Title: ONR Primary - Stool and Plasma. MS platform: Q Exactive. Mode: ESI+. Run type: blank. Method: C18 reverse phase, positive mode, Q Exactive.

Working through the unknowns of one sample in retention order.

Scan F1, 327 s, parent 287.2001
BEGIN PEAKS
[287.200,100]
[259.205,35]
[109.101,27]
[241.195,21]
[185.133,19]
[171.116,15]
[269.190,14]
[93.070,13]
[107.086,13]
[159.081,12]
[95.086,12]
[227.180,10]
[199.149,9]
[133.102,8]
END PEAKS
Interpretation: The ion is C19H27O2+.
Fragment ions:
m/z 93.070 C7H9+
m/z 95.086 C7H11+
m/z 107.086 C8H11+
m/z 109.101 C8H13+
m/z 133.102 C10H13+
m/z 159.081 C11H11O+
m/z 171.116 C13H15+
m/z 185.133 C14H17+
m/z 199.149 C15H19+ (loss of C4H8O2)
m/z 227.180 C17H23+ (loss of C2H4O2)
m/z 269.190 C19H25O+ (loss of H2O)
m/z 287.200 C19H27O2+ precursor
Chance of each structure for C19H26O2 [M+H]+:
CC(C=CC1=CCCCC1(C)C)=CC=CC(C)=CC(=O)O: 0.06
CC(C=CC1=C(C)CCCC1C)=CC=CC(C)=CC(=O)O: 0.05
not listed: 0.89

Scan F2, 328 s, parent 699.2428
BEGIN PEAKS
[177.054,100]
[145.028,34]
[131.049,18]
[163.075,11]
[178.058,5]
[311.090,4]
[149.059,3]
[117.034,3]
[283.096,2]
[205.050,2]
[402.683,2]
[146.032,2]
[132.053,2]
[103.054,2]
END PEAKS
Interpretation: Tentative composition C39H39O12+.
Fragment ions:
m/z 131.049 C9H7O+
m/z 145.028 C9H5O2+
m/z 163.075 C10H11O2+
m/z 177.054 C10H9O3+

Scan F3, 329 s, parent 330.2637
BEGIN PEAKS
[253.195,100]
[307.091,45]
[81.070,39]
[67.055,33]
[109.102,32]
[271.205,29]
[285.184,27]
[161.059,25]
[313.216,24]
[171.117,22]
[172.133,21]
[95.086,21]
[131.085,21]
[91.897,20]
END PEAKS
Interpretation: The ion is C18H36NO4+.
Fragment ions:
m/z 67.055 C5H7+
m/z 81.070 C6H9+
m/z 95.086 C7H11+
m/z 109.102 C8H13+
m/z 131.085 C10H11+
m/z 171.117 C13H15+
m/z 172.133 C9H18NO2+

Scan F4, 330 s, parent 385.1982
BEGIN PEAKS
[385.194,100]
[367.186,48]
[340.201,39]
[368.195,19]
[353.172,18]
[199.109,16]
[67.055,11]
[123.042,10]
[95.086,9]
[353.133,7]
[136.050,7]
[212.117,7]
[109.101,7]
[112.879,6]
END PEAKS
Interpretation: Losses from the precursor: CH4O to 353.172. Low-mass fragments fit 136.050 C6H6N3O+, 109.101 C8H13+, 95.086 C7H11+, 67.055 C5H7+.

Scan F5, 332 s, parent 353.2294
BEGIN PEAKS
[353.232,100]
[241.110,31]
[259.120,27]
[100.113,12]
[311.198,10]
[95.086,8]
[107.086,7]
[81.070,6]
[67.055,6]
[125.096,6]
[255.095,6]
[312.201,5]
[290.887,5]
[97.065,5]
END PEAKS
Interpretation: Tentative composition C18H34NaO5+. Another ion of the same compound would help confirm this.

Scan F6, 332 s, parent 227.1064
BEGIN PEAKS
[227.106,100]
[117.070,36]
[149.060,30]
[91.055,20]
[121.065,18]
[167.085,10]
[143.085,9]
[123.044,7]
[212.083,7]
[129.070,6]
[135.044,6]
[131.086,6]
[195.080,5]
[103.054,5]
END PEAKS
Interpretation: [M+H]+ of C15H14O2; best candidate, uncertain: Pinosylvin methyl ether, COc1cc(O)cc(C=Cc2ccccc2)c1. Likely class: Stilbenes.
Fragment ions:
m/z 91.055 C7H7+
m/z 103.054 C8H7+
m/z 117.070 C9H9+
m/z 121.065 C8H9O+
m/z 123.044 C7H7O2+
m/z 129.070 C10H9+ (loss of C5H6O2)
m/z 131.086 C10H11+ (loss of C5H4O2)
m/z 135.044 C8H7O2+ (loss of C7H8)
m/z 143.085 C11H11+ (loss of C4H4O2)
m/z 149.060 C9H9O2+ (loss of C6H6)
m/z 167.085 C13H11+ (loss of C2H4O2)
m/z 195.080 C14H11O+ (loss of CH4O)
m/z 212.083 C14H12O2+•
m/z 227.106 C15H15O2+ precursor
Chance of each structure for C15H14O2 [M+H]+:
Pinosylvin methyl ether, COc1cc(O)cc(C=Cc2ccccc2)c1: 0.65
C=C1C(OC)=CC(=O)C1C=Cc1ccccc1: 0.04
5-methoxy-2-[(E)-2-phenylethenyl]phenol, COc1ccc(C=Cc2ccccc2)c(O)c1: 0.03
not listed: 0.28

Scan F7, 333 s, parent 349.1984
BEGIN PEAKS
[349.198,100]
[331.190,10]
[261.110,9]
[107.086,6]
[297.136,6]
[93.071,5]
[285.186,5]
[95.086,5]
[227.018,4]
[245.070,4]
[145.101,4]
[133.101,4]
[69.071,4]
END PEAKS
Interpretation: Tentative composition C18H30NaO5+.
Fragment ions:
m/z 69.071 C5H9+
m/z 93.071 C7H9+
m/z 95.086 C7H11+
m/z 107.086 C8H11+
m/z 133.101 C10H13+
m/z 145.101 C11H13+
m/z 261.110 C13H18NaO4+ (loss of C5H12O)
m/z 331.190 C18H28NaO4+ (loss of H2O)
m/z 349.198 C18H30NaO5+ precursor

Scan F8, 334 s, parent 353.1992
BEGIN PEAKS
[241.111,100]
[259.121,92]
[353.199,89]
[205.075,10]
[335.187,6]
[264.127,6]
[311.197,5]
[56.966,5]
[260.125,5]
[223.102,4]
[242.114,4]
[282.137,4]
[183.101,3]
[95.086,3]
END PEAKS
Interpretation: Ranked ion formulas (unconfirmed): C19H30ClN2O2+ (48% of fragment height).

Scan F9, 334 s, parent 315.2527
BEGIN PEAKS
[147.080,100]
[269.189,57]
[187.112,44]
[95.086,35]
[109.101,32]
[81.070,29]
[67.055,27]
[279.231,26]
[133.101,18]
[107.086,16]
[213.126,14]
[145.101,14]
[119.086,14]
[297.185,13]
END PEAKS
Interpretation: Likely formula C18H34O4 ([M+H]+, ion C18H35O4+).
Fragment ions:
m/z 67.055 C5H7+
m/z 81.070 C6H9+
m/z 95.086 C7H11+
m/z 107.086 C8H11+
m/z 109.101 C8H13+
m/z 119.086 C9H11+
m/z 133.101 C10H13+
m/z 145.101 C11H13+
m/z 147.080 C10H11O+

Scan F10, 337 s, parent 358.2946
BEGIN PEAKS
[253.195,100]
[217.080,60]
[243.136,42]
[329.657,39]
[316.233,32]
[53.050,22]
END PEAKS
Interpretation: Tentative composition C20H40NO4+. A better scan would help confirm this.

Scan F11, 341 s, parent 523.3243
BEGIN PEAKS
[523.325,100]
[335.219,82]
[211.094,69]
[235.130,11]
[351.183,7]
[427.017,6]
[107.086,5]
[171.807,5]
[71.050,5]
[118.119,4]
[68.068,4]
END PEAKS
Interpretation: Likely formula C27H48O8 ([M+Na]+, ion C27H48NaO8+).
Fragment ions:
m/z 71.050 C4H7O+
m/z 107.086 C8H11+
m/z 211.094 C9H16NaO4+
m/z 235.130 C12H20NaO3+
m/z 335.219 C18H32NaO4+
m/z 523.325 C27H48NaO8+ precursor

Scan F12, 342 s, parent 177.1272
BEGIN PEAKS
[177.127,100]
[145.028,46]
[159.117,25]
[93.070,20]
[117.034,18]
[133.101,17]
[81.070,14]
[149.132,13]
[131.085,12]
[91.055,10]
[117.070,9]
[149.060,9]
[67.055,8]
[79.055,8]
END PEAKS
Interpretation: The ion is C12H17O+.
Fragment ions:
m/z 67.055 C5H7+
m/z 79.055 C6H7+ (loss of C6H10O)
m/z 81.070 C6H9+ (loss of C6H8O)
m/z 91.055 C7H7+ (loss of C5H10O)
m/z 93.070 C7H9+ (loss of C5H8O)
m/z 117.070 C9H9+ (loss of C3H8O)
m/z 131.085 C10H11+ (loss of C2H6O)
m/z 133.101 C10H13+ (loss of C2H4O)
m/z 149.132 C11H17+ (loss of CO)
m/z 159.117 C12H15+ (loss of H2O)
m/z 177.127 C12H17O+ precursor

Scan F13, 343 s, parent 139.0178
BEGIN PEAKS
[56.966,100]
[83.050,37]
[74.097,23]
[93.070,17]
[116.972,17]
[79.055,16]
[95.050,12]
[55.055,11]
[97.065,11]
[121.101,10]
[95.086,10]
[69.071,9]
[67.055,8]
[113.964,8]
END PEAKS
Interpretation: Reads as inorganic or metal-containing ion. A better scan would help confirm this.

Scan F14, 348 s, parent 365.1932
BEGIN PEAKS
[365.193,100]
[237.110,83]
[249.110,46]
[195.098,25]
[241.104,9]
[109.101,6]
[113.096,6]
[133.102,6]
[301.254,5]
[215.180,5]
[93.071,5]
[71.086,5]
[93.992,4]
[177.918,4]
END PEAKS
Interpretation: Low-mass fragments fit 133.102 C10H13+, 113.096 C7H13O+, 109.101 C8H13+.

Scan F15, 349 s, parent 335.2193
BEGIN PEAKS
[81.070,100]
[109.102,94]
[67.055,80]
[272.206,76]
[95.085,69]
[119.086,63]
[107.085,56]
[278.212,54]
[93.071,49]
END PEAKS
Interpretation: Likely formula C18H32O4 ([M+Na]+, ion C18H32NaO4+). A better scan would help confirm this.
Fragment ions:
m/z 67.055 C5H7+
m/z 81.070 C6H9+
m/z 93.071 C7H9+
m/z 95.085 C7H11+
m/z 107.085 C8H11+
m/z 109.102 C8H13+
m/z 119.086 C9H11+

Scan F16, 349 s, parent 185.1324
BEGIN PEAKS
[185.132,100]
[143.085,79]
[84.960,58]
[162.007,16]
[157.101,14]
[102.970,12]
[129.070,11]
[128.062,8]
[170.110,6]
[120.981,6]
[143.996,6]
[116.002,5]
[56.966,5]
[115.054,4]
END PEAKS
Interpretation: Tentative composition C14H17+.
Fragment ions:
m/z 115.054 C9H7+ (loss of C5H10)
m/z 128.062 C10H8+•
m/z 129.070 C10H9+ (loss of C4H8)
m/z 143.085 C11H11+ (loss of C3H6)
m/z 157.101 C12H13+ (loss of C2H4)
m/z 185.132 C14H17+ precursor

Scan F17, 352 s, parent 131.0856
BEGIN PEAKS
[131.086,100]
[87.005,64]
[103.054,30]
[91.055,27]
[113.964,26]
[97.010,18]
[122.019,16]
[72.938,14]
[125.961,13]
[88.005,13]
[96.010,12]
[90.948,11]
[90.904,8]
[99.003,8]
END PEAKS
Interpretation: Tentative composition C10H11+. Some main peaks are unassigned, so the spectrum may be mixed.

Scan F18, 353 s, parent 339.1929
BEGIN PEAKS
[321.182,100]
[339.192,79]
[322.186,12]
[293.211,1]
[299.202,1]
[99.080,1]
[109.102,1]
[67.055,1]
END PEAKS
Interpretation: Likely formula C20H28O3 ([M+Na]+, ion C20H28NaO3+).

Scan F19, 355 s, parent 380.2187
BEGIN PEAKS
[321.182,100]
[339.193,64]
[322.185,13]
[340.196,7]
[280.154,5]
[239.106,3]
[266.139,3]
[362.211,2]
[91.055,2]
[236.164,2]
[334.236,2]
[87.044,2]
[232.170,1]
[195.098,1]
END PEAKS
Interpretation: Tentative composition C22H31NNaO3+. Another ion of the same compound would help confirm this.

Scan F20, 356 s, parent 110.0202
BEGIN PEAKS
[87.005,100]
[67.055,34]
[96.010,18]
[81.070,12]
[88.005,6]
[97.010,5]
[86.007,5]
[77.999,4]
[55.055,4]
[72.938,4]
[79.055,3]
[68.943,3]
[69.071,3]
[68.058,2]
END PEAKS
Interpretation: Reads as magnesium adduct ion (MgC2H4N3O+). A better scan would help confirm this.

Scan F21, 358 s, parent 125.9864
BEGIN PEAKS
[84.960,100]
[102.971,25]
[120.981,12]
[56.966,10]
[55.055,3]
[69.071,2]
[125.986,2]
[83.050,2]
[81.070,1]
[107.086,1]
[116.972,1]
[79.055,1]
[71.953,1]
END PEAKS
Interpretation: Reads as calcium adduct ion (CaC3H4NO2+).

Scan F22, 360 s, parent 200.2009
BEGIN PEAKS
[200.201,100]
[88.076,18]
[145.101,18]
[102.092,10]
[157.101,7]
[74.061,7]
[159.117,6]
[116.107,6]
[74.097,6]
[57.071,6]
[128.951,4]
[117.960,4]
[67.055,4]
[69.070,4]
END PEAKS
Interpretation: Likely formula C12H25NO ([M+H]+, ion C12H26NO+).
Fragment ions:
m/z 57.071 C4H9+
m/z 67.055 C5H7+
m/z 69.070 C5H9+
m/z 74.061 C3H8NO+
m/z 74.097 C4H12N+
m/z 88.076 C4H10NO+
m/z 102.092 C5H12NO+ (loss of C7H14)
m/z 116.107 C6H14NO+ (loss of C6H12)
m/z 200.201 C12H26NO+ precursor
Chance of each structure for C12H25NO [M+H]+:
Dodecanamide, CCCCCCCCCCCC(N)=O: 0.11
not listed: 0.89

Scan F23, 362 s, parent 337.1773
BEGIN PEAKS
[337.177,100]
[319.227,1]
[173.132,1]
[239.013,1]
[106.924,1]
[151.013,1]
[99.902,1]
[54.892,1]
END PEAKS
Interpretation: Tentative composition C20H26NaO3+. A better scan would help confirm this.

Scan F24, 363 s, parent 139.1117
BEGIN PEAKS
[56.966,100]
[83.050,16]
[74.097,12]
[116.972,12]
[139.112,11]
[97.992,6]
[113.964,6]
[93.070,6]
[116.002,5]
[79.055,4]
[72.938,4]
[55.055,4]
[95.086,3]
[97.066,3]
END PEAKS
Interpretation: Likely formula C9H14O ([M+H]+, ion C9H15O+). Some main peaks are unassigned, so the spectrum may be mixed.

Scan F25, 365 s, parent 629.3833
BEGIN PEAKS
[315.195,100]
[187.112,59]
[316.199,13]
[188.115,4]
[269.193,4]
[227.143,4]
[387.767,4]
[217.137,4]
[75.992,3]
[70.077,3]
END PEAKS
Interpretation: The ion is C40H53O6+.

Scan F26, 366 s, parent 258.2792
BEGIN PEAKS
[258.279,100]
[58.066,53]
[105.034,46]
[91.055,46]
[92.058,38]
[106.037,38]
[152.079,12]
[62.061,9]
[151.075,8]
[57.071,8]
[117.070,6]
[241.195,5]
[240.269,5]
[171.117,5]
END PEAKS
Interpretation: Likely formula C16H35NO ([M+H]+, ion C16H36NO+).

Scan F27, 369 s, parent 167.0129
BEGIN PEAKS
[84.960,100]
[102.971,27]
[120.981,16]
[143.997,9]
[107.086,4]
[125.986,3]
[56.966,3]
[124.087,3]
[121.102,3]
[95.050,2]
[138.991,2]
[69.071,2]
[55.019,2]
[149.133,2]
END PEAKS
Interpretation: Reads as inorganic or metal-containing ion.

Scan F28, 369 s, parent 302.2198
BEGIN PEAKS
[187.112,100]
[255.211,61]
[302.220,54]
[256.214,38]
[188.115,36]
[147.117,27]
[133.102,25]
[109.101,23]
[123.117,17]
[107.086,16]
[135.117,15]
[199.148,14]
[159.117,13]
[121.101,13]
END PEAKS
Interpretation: Tentative composition C20H29O2+. What was isolated is the M+1 isotope of that ion.

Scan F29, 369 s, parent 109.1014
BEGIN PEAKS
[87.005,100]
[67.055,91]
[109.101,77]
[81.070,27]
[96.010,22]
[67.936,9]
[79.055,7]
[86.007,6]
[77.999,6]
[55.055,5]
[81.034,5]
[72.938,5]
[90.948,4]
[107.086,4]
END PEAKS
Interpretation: The ion is C8H13+.
